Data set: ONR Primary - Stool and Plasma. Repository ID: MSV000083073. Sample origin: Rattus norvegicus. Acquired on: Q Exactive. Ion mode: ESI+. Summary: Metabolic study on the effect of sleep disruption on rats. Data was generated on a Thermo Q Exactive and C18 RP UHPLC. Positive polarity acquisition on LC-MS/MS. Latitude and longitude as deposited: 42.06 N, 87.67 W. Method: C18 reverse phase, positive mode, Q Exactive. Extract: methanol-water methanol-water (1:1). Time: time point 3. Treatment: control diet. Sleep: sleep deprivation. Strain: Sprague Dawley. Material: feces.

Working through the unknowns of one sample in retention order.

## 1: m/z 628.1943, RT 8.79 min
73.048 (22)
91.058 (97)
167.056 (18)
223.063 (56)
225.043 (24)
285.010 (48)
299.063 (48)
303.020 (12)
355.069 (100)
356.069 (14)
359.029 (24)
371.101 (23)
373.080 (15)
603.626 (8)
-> Likely siloxane background ion. Confidence 0.95.

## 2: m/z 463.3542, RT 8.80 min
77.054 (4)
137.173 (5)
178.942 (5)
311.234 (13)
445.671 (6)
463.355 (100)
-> Tentative composition C30H48NaO2+.

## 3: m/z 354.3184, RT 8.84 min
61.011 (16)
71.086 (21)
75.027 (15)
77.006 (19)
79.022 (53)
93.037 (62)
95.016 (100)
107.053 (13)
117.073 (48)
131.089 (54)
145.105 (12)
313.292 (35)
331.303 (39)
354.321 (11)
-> Not annotated.

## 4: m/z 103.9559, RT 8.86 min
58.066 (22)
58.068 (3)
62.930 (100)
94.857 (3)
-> Likely inorganic or metal-containing ion. This scan alone may not settle the call. Confidence 0.74.

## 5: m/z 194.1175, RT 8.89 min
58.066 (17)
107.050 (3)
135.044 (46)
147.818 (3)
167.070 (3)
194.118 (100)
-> [M]+ of C11H16NO2; best candidate, uncertain: (4-carboxyphenyl)methyl-trimethylazanium, C[N+](C)(C)Cc1ccc(C(=O)O)cc1. Confidence 0.58.
Annotated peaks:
194.118 = precursor
135.044 = C8H7O2+
107.050 = C7H7O+
58.066 = C3H8N+
Candidates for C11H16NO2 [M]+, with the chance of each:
0.58 (4-carboxyphenyl)methyl-trimethylazanium, C[N+](C)(C)Cc1ccc(C(=O)O)cc1
0.06 (3-carboxyphenyl)methyl-trimethylazanium, C[N+](C)(C)Cc1cccc(C(=O)O)c1
0.36 not listed

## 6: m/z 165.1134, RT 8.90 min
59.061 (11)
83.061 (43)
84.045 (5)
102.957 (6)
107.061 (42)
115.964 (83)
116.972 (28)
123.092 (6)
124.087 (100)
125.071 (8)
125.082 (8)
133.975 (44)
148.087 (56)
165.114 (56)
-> Tentative composition C8H13N4+. Confidence 0.88.
Annotated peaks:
165.114 = precursor
148.087 = C8H10N3+
125.082 = C5H9N4+
124.087 = C6H10N3+
123.092 = C7H11N2+
107.061 = C6H7N2+
83.061 = C4H7N2+
59.061 = C2H7N2+

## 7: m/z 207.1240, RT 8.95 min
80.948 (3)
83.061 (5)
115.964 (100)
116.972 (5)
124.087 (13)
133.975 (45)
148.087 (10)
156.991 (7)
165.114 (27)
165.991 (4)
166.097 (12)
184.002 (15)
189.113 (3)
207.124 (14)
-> The ion is C10H15N4O+. This ion alone may not settle the call. Much of the strong signal is not assigned to this ion.

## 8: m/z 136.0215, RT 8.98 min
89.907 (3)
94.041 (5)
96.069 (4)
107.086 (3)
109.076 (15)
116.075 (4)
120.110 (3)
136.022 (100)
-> No annotation.

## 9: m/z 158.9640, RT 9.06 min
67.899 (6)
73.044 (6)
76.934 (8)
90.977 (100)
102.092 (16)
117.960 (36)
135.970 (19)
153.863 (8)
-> Likely inorganic or metal-containing ion. Confidence 0.80.

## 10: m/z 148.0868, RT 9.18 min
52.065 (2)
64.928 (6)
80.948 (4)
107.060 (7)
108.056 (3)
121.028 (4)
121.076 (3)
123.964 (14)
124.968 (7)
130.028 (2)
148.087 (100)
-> Tentative composition C8H10N3+.

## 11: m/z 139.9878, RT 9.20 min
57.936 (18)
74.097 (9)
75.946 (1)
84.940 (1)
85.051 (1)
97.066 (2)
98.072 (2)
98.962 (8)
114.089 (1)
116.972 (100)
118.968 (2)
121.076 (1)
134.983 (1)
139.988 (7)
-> Likely inorganic or metal-containing ion. This scan alone may not settle the call. Confidence 0.78.

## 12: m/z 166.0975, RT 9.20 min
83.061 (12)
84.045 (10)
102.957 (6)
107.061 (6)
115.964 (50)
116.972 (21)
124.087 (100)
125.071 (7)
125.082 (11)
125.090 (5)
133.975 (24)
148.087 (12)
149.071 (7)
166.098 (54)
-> Ion C8H12N3O+, likely [M+H]+ of C8H11N3O; structure open. This scan alone may not settle the call. Confidence 0.88.
Annotated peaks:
166.098 = precursor
149.071 = C8H9N2O+
148.087 = C8H10N3+
125.071 = C6H9N2O+
124.087 = C6H10N3+
107.061 = C6H7N2+
84.045 = C4H6NO+
83.061 = C4H7N2+

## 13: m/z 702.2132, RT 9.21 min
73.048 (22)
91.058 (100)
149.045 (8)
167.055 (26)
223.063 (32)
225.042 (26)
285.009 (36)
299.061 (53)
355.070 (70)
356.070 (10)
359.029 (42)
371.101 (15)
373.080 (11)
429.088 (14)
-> Likely siloxane background ion. Confidence 0.95.

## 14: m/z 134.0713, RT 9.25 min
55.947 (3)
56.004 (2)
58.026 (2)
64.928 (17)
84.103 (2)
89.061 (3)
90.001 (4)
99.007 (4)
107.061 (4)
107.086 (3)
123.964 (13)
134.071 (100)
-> The ion is C7H8N3+.

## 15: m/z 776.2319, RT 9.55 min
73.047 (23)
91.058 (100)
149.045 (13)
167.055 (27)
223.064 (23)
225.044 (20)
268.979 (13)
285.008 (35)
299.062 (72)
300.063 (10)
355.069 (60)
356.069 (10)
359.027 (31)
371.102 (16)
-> Likely siloxane background ion. Confidence 0.95.
